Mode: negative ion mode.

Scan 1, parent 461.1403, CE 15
461.140 100 C21H26NaO10- (precursor)
149.061 41 C9H9O2-
285.109 20 C15H18NaO4-
218.130 5
262.121 5
113.024 4 C5H5O3-
219.137 4 C12H20NaO2-
150.063 3
286.113 3
163.076 2 C10H11O2-
325.107 2
121.066 2 C8H9O-
284.101 2
443.131 2
263.122 1
401.122 1
85.029 1
159.031 1
263.128 1
75.010 1
270.088 1
220.140 1
151.065 1
287.116 1
99.008 1
189.056 1
Annotation: Likely formula C21H28O10 ([M+Na-2H]-, ion C21H26NaO10-). Another ion of the same compound would help confirm this. Confidence 0.88. It comes off at 344 s.

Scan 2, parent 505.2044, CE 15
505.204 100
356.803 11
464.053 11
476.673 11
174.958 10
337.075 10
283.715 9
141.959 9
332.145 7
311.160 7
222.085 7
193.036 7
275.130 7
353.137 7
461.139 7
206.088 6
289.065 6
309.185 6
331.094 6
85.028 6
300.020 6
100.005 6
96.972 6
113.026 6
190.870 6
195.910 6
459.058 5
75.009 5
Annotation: Best ion formula, uncertain: C26H33O10-. This scan alone may not settle the call. It comes off at 347 s.

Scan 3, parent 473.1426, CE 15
297.111 100 C18H17O4-
253.124 41 C17H17O2-
473.143 36 C24H25O10- (precursor)
85.029 12 C4H5O2-
149.059 11
298.114 9
121.066 7 C8H9O-
113.023 6 C5H5O3-
189.056 6 C11H9O3-
95.014 5 C5H3O2-
175.854 5
356.023 5
175.022 5
233.117 5 C14H17O3-
254.018 5
75.008 5 C2H3O3-
165.059 4
133.065 4 C9H9O-
175.026 4 C6H7O6-
221.818 4
146.070 4
97.029 4
299.123 4
131.048 4
360.889 4
73.030 4
106.044 3
262.119 3
Annotation: Likely formula C24H26O10 ([M-H]-, ion C24H25O10-). Confidence 0.74. It comes off at 343 s.
Candidates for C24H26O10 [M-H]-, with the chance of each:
Enterolactone 3''-glucuronide, O=C1OCC(Cc2cccc(OC3OC(C(=O)O)C(O)C(O)C3O)c2)C1Cc1cccc(O)c1, p=0.34
Enterolactone 3'-glucuronide, O=C1OCC(Cc2cccc(O)c2)C1Cc1cccc(OC2OC(C(=O)O)C(O)C(O)C2O)c1, p=0.19
not listed, p=0.47

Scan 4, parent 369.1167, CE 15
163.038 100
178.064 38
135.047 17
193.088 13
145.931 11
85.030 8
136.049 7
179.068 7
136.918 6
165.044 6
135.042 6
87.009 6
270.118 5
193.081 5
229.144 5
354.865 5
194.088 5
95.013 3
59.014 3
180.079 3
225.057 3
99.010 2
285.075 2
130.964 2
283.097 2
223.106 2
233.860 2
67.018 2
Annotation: Best ion formula, uncertain: C17H21O9-. This scan alone may not settle the call. Some main peaks are unassigned, so the spectrum may be mixed. It comes off at 351 s.

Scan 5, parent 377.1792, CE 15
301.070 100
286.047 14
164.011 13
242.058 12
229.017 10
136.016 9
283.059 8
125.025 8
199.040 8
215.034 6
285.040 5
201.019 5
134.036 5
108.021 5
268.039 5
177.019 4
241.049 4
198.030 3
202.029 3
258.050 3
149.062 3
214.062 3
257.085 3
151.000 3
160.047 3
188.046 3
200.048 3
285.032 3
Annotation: Best ion formula, uncertain: C17H29O9-. This scan alone may not settle the call. Some main peaks are unassigned, so the spectrum may be mixed. It comes off at 353 s.

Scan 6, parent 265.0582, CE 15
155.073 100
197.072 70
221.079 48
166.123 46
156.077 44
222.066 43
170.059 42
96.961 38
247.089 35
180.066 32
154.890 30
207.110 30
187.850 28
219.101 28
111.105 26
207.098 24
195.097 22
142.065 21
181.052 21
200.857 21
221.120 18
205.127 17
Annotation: Composition C13H10N2NaO3-; not identified further. Another ion of the same compound would help confirm this. Some main peaks are unassigned, so the spectrum may be mixed. It comes off at 346 s.

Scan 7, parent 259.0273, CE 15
164.047 100
165.051 15
179.072 12 C10H11O3-
163.040 6 C9H7O3-
137.025 5 C7H5O3-
119.050 3
259.026 2 C10H11O6S- (precursor)
109.028 2
180.073 2
166.052 2
51.054 2
168.174 1
135.043 1
215.258 1
123.008 1
Annotation: Likely formula C9H10O4S ([M+HCOO]-, ion C10H11O6S-). Another ion of the same compound would help confirm this. Confidence 0.82. It comes off at 362 s.

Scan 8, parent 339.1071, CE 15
148.052 100
149.056 16
297.113 16
208.097 10
188.074 9
210.157 9
113.023 9
201.017 8
123.043 8
263.144 7
97.931 6
163.084 6
152.055 6
148.128 6
163.079 6
264.318 5
159.045 5 C10H7O2-
215.059 5
221.082 5 C12H13O4-
108.044 5
235.109 5
203.901 5
151.040 5 C8H7O3-
134.037 4
263.043 4
232.063 4
164.083 4
260.132 4
Annotation: Likely formula C16H20O8 ([M-H]-, ion C16H19O8-). This scan alone may not settle the call. Confidence 0.78. It comes off at 347 s.
Candidates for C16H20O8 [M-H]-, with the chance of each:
isoeugenol-O-glucuronide, CC=Cc1ccc(OC2OC(C(=O)O)C(O)C(O)C2O)c(OC)c1, p=0.15
not listed, p=0.85

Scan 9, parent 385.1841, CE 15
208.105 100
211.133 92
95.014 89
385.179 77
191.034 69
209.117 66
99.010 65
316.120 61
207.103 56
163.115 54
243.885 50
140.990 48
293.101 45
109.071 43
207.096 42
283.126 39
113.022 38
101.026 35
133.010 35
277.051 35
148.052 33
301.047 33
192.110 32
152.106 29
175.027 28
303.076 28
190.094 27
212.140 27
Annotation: Not annotated. It comes off at 356 s.

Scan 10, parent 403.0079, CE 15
323.052 100 C16H12NaO6-
403.011 56 C16H12NaO9S- (precursor)
308.027 34
151.003 30
285.038 20
241.051 18 C14H9O4-
107.014 14
324.056 12
271.061 12
230.060 10
174.129 9
271.054 9
152.008 9
309.029 9
308.036 8
254.915 8
337.087 8
241.061 8
345.156 8
267.029 7
85.030 7 C4H5O2-
299.056 7
199.043 7
257.046 7
209.061 7 C14H9O2-
199.036 6
225.868 6
164.010 6
Annotation: Best ion formula, uncertain: C16H12NaO9S-. Another ion of the same compound would help confirm this. Confidence 0.71. It comes off at 355 s.

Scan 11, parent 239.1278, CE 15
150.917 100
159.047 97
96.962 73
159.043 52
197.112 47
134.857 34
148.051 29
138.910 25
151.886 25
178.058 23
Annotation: Best ion formula, uncertain: C13H19O4-. This scan alone may not settle the call. Some main peaks are unassigned, so the spectrum may be mixed. It comes off at 361 s.

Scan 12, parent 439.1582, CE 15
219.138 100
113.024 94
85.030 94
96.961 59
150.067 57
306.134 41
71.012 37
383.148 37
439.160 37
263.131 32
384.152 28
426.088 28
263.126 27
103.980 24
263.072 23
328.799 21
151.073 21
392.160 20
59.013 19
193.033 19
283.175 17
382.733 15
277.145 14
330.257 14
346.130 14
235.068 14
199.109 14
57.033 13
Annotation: Best ion formula, uncertain: C21H27O10-. This scan alone may not settle the call. It comes off at 367 s.

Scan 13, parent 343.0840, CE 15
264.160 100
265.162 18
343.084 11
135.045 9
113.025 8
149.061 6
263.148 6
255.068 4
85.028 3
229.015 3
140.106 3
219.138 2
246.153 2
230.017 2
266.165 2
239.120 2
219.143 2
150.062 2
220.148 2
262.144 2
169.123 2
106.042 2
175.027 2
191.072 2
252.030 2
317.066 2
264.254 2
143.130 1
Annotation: Composition C15H19O7S-; not identified further. This scan alone may not settle the call. Some main peaks are unassigned, so the spectrum may be mixed. It comes off at 363 s.

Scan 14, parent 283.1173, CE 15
239.128 100 C13H19O4-
240.132 14
137.098 12 C9H13O-
151.114 11 C10H15O-
283.117 5 C14H19O6- (precursor)
151.110 5
221.117 4 C13H17O3-
195.138 4
152.115 3
151.922 3
241.135 3
127.053 3
66.929 2
130.088 2
241.148 2
186.883 2
195.142 2
125.139 2
225.152 2
239.034 2
150.914 2
247.181 2
197.027 2
125.101 2
222.121 2
207.105 2
183.044 1
205.050 1
Annotation: Best ion formula, uncertain: C14H19O6-. This scan alone may not settle the call. Confidence 0.80. It comes off at 358 s.

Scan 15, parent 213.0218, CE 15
133.066 100 C9H9O-
134.070 13
134.066 7
108.933 7
133.130 5
132.057 4
197.118 4
102.136 4
131.048 3
64.983 3
79.957 3
203.064 3
103.056 3
213.022 3 C9H9O4S- (precursor)
135.082 2
131.882 2
139.114 2
110.970 2
122.055 2
158.123 2
92.914 2
140.048 2
184.198 2
95.022 2
175.933 1
130.041 1
51.041 1
155.916 1
Annotation: Likely formula C9H10O4S ([M-H]-, ion C9H9O4S-). This scan alone may not settle the call. Confidence 0.88. It comes off at 349 s.
Candidates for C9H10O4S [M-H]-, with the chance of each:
(3-prop-2-enylphenyl) hydrogen sulfate, C=CCc1cccc(OS(=O)(=O)O)c1, p=0.09
(4-prop-1-enylphenyl) hydrogen sulfate, CC=Cc1ccc(OS(=O)(=O)O)cc1 (in silico), p=0.03
not listed, p=0.88

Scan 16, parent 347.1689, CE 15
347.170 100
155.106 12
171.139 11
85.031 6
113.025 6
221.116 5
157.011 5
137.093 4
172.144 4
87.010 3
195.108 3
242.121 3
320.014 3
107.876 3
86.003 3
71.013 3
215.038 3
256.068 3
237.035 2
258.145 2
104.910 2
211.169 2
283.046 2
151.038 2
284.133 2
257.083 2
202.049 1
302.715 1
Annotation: Best ion formula, uncertain: C16H27O8-. This scan alone may not settle the call. It comes off at 354 s.

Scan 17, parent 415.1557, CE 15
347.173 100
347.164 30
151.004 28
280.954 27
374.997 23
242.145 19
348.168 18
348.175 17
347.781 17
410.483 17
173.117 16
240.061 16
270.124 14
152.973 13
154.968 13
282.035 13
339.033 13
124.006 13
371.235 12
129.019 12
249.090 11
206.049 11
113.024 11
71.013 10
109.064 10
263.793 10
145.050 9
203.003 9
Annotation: Best ion formula, uncertain: C17H28NaO10-. Another ion of the same compound would help confirm this. It comes off at 356 s.

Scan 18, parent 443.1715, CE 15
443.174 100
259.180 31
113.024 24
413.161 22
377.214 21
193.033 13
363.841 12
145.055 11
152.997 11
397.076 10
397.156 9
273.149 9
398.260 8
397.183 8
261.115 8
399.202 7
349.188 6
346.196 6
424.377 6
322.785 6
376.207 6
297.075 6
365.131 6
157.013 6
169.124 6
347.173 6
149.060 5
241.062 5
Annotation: Best ion formula, uncertain: C24H27O8-. Another ion of the same compound would help confirm this. It comes off at 360 s.

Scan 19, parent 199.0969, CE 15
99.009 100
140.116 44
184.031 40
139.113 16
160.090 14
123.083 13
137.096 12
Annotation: Best ion formula, uncertain: C10H15O4-. It comes off at 364 s.

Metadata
Acquired on: Waters SYNAPT G2-S
